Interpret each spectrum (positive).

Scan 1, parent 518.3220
{431.0831, 42}; {385.7726, 38}; {345.1995, 81}
{328.1989, 38}; {327.1915, 105} C14H32O6P+; {299.2026, 61}
{262.0224, 41}; {246.1994, 36}; {243.9556, 41}
{242.9972, 41}; {240.0962, 36}; {240.0069, 40}
{229.1626, 39}; {220.9501, 37}; {215.0363, 41}
{205.1455, 47}; {201.1196, 42}; {196.9216, 38}
{189.1255, 49}; {185.0767, 98}; {184.0730, 999} C5H15NO4P+
{175.1482, 38}; {162.0943, 36}; {147.1129, 41}
{141.1045, 47}; {125.0018, 187}; {104.1008, 38}
{56.9108, 47}
Ion C26H49NO7P+, likely [M+H]+ of C26H48NO7P; structure open. Likely class: Glycerophospholipids. Retention 8.0 min.

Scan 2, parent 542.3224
{542.3179, 92} precursor; {483.2690, 101}; {481.2314, 116}
{479.1178, 71}; {442.0188, 63}; {438.2113, 75}
{426.2678, 67}; {400.9150, 80}; {372.1939, 65} C18H31NO5P+
{351.0201, 62}; {349.0156, 79}; {347.8208, 65}
{311.2477, 71}; {266.1022, 71}; {260.1242, 76} C8H23NO6P+
{228.0476, 79}; {184.0725, 999} C5H15NO4P+; {181.0238, 98}
{179.1326, 65}; {173.0917, 63}; {169.1315, 63}
{166.0845, 73}; {134.0933, 67}; {124.9964, 89}
{123.0777, 65}; {104.1043, 152}; {103.0488, 68}
{99.1178, 61} C7H15+
Likely the lipid LPC 20:5 (C28H48NO7P, [M+H]+). Retention 8.2 min.

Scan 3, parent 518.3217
{518.3231, 160} precursor; {516.3079, 109}; {500.2974, 64}
{498.3608, 63}; {459.2376, 112}; {458.2332, 63}
{457.2309, 502}; {443.9432, 61}; {413.1708, 60}
{367.0117, 70}; {348.1025, 66}; {311.2562, 129} C19H35O3+
{296.0628, 67}; {279.2211, 59}; {271.1161, 65}
{270.1285, 60}; {258.1073, 59}; {215.1325, 62}
{213.0093, 60}; {185.0736, 86}; {185.0065, 59}
{184.0735, 999} C5H15NO4P+; {179.1112, 61}; {147.1298, 68}
{146.9816, 178}; {125.0682, 61}; {125.0008, 132} C2H6O4P+
{104.1064, 360} C5H14NO+
Tentatively the lipid LPC 18:3 (C26H48NO7P, [M+H]+). Retention 8.2 min.

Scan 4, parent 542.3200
{542.3136, 52}; {539.2936, 44}; {484.2570, 54}
{483.2425, 48}; {438.9352, 44}; {360.2624, 38}
{338.2780, 41}; {338.1634, 42}; {337.2751, 163} C21H37O3+
{330.8347, 44}; {281.9713, 54}; {258.1115, 44}
{244.1635, 37}; {228.1224, 46} C11H18NO4+; {208.1658, 39}
{206.0375, 41}; {186.0768, 50}; {185.0754, 114}
{184.0729, 999}; {156.8877, 44}; {153.0472, 44}
{146.9799, 199}; {133.1007, 37}; {124.9956, 58}
{112.1273, 39}; {107.0871, 50}; {104.1091, 86}
{65.9280, 60}
Ion formula probably C26H50NNaO7P+. Likely class: Glycerophospholipids. Retention 8.4 min.

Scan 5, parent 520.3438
{520.3433, 137} precursor; {502.3322, 37}; {337.2756, 28}
{258.1119, 29}; {185.0774, 56}; {184.0751, 999} C12H10NO+
{125.0007, 59} C2H6O4P+; {104.1079, 194} C5H14NO+
Ion C26H51NO7P+, likely [M+H]+ of C26H50NO7P; structure open. Likely class: Glycerophospholipids. Retention 8.5 min.

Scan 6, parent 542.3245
{542.3242, 105} precursor; {502.3328, 48} C26H49NO6P+; {486.2548, 21}
{485.2555, 57}; {484.2562, 251}; {483.2498, 999} C23H41NaO7P+
{473.2061, 25}; {439.2320, 37}; {359.2583, 42}
{338.2790, 27}; {337.2760, 137}; {212.0549, 22}
{210.9634, 20}; {185.0748, 42}; {184.0746, 420}
{176.9910, 30}; {146.9823, 275} C2H5NaO4P+; {135.1140, 22}
{125.0011, 52}; {105.1114, 23}; {104.1072, 336} C5H14NO+
Ion C26H50NNaO7P+, likely [M+Na]+ of C26H50NO7P; structure open. Likely class: Glycerophospholipids. Retention 8.5 min.

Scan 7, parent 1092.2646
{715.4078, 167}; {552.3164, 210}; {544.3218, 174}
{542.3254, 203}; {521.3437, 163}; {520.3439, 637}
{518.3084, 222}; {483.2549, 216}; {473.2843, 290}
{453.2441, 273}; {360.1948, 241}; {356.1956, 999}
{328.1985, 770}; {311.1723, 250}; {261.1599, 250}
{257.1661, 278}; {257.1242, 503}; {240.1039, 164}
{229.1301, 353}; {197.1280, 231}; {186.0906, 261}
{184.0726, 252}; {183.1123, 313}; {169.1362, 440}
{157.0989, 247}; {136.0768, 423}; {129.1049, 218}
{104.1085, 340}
Low-mass fragments fit 136.0768 C8H10NO+. Often a marker: 136.0768 (tyrosine immonium); isomers are possible. No confident formula. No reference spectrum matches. Retention 8.5 min.

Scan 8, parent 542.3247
{542.3218, 99} precursor; {510.2887, 21}; {502.3351, 31}
{485.2546, 61}; {484.2547, 291}; {483.2498, 999} C23H41NaO7P+
{455.1776, 23}; {439.2280, 32}; {338.2775, 59}
{337.2755, 153}; {337.2081, 22}; {307.2611, 25}
{258.1117, 27}; {192.9558, 23}; {185.0750, 54}
{184.0735, 351}; {146.9831, 293} C4H4O4P+; {124.9999, 28}
{109.1017, 26}; {104.1084, 236}
Ion C26H50NNaO7P+, likely [M+Na]+ of C26H50NO7P; structure open. Likely class: Glycerophospholipids. Retention 8.5 min.

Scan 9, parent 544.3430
{544.3411, 159} precursor; {526.3329, 42} C28H49NO6P+; {483.2503, 39}
{258.1100, 40}; {185.0766, 70}; {184.0746, 999}
{166.0636, 27}; {125.0005, 85} C2H6O4P+; {105.1102, 23}
{104.1079, 200} C5H14NO+
Likely the lipid LPC 20:4 (C28H50NO7P, [M+H]+). Retention 8.5 min.

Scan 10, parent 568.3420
{568.3433, 187} precursor; {566.3190, 22}; {551.3336, 21}
{550.3307, 22}; {508.2601, 47}; {507.2512, 126}
{385.2704, 24}; {259.1095, 23}; {258.1110, 27}
{240.0968, 47}; {186.0779, 27}; {185.0771, 143}
{184.0737, 999} C5H15NO4P+; {181.0971, 24}; {166.0628, 31}
{146.9790, 23}; {125.0009, 68} C2H6O4P+; {105.1103, 29}
{104.1070, 221} C5H14NO+
Likely the lipid LPC 22:6 (C30H50NO7P, [M+H]+). Retention 8.5 min.

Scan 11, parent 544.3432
{544.3419, 103} precursor; {526.3323, 45} C28H49NO6P+; {484.2577, 29}
{483.2494, 71}; {185.0779, 56}; {184.0741, 999}
{166.0646, 24}; {124.9994, 73} C2H6O4P+; {104.1080, 159} C5H14NO+
Likely the lipid LPC 20:4 (C28H50NO7P, [M+H]+). Retention 8.6 min.

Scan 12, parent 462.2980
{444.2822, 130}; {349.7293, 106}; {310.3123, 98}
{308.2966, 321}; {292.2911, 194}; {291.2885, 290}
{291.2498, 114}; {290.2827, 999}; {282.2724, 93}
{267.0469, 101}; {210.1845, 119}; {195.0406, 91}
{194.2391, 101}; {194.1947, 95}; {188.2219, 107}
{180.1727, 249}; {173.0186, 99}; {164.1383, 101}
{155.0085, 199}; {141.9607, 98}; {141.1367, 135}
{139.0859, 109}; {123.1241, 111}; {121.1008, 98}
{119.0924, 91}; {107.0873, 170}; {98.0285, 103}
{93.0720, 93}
Ion formula probably C23H45NO6P+. A better scan would help confirm this. Retention 8.7 min.

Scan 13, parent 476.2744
{476.2754, 97} precursor; {437.9205, 69}; {435.2768, 80}
{435.2347, 90}; {434.2291, 190} C18H38NNaO7P+; {433.2316, 999} C19H39NaO7P+
{431.1826, 69}; {415.2206, 127} C19H37NaO6P+; {399.2931, 70}
{361.1595, 67}; {353.2730, 157}; {337.2743, 256}
{314.2773, 140}; {314.0388, 77}; {313.3276, 93}
{313.2738, 485} C19H37O3+; {304.1244, 85}; {290.9337, 132}
{288.1236, 69}; {258.0032, 74}; {253.1062, 65}
{234.9054, 66}; {195.0006, 208}; {186.9395, 77}
{177.0106, 82}; {146.0229, 70}; {120.9665, 110}
{98.9814, 74}
Likely the lipid LPE 16:0 (C21H44NO7P, [M+Na]+). Retention 8.7 min.

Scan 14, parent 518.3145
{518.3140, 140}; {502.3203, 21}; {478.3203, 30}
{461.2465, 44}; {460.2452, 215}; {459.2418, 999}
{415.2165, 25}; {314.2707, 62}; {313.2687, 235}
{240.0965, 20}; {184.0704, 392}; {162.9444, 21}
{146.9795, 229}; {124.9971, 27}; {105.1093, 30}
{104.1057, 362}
Precursor loses C3H9N to 459.2418. Low-mass fragments fit 104.1057 C5H14NO+. Often a marker: 104.1057 (choline); isomers are possible. No confident formula. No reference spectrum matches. Retention 8.7 min.

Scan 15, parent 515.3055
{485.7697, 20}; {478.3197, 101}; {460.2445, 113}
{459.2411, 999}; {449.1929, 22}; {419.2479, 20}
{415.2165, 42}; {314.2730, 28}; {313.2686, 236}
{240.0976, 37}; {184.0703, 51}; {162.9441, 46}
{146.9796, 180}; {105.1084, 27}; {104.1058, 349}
Precursor loses C4H8 to 459.2411. Low-mass fragments fit 104.1058 C5H14NO+. Often a marker: 104.1058 (choline); isomers are possible. No confident formula. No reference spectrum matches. Retention 8.7 min.

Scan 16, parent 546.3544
{546.3542, 176} precursor; {544.3325, 23}; {529.3438, 28}
{528.3452, 43} C28H51NO6P+; {485.2633, 54}; {363.2837, 37}
{339.2898, 61} C21H39O3+; {258.1082, 36}; {185.0760, 118}
{184.0734, 999} C5H15NO4P+; {166.0620, 27}; {146.9815, 50}
{124.9990, 80} C2H6O4P+; {105.1101, 35}; {104.1065, 255} C5H14NO+
Tentatively the lipid LPC 20:3 (C28H52NO7P, [M+H]+). Retention 8.8 min.

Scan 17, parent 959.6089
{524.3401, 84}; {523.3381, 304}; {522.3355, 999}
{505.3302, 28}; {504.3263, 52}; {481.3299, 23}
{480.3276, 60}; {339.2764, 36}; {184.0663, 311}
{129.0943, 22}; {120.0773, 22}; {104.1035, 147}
Ion formula probably C46H93N2O14P2+. A better scan would help confirm this. Much of the strong signal is not assigned to this ion. Retention 8.9 min.

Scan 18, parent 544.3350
{544.3363, 115} precursor; {504.3376, 113}; {486.2650, 267}
{485.2637, 674} C23H43NaO7P+; {481.3036, 100} C25H47NaO5P+; {473.3170, 121}
{473.1909, 158}; {462.6909, 95}; {459.2550, 133}
{441.1978, 130}; {395.1874, 116}; {373.0834, 100}
{340.3679, 93}; {340.2964, 104}; {339.2863, 121}
{329.0759, 97}; {327.1244, 144}; {316.1020, 93}
{295.3000, 120} C20H39O+; {265.2139, 92}; {261.1410, 92}
{246.2519, 93}; {222.9473, 100}; {184.0717, 999}
{177.1609, 101}; {146.9820, 334} C2H5NaO4P+; {142.0042, 98}
{104.1066, 495} C5H14NO+
Ion formula probably C26H52NNaO7P+. Likely class: Glycerophospholipids. Retention 9.1 min.

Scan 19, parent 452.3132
{452.3074, 131}; {434.3005, 95} C22H45NO5P+; {405.0405, 38}
{379.2711, 68}; {378.2759, 83} C19H41NO4P+; {341.2959, 73}
{318.1340, 33}; {313.2711, 88} C19H37O3+; {303.1849, 34}
{299.3108, 136}; {298.3103, 274} C19H40NO+; {281.3032, 197}
{280.2989, 999} C19H38N+; {280.2347, 35}; {270.1510, 34}
{219.2187, 33}; {212.2351, 34}; {210.1926, 37}
{162.9100, 33}; {155.0324, 36}; {155.0093, 129} C3H8O5P+
{142.0299, 33}; {136.0106, 33}; {119.0847, 32}
{112.9980, 89}; {105.0724, 37}; {97.0721, 35}
{93.0640, 33}
Ion formula probably C22H47NO6P+. Likely class: Glycerophospholipids. Retention 9.1 min.

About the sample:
Organism: Homo sapiens
Acquired on: maXis
Study design: Human gastrointestinal mucosal biopsies and stool were profiled by untargeted LC-MS metabolomics. Aqueous and organic extraction fractions were measured separately.
Sample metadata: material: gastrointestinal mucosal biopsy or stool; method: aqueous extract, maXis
Study: Human dataset
Accession: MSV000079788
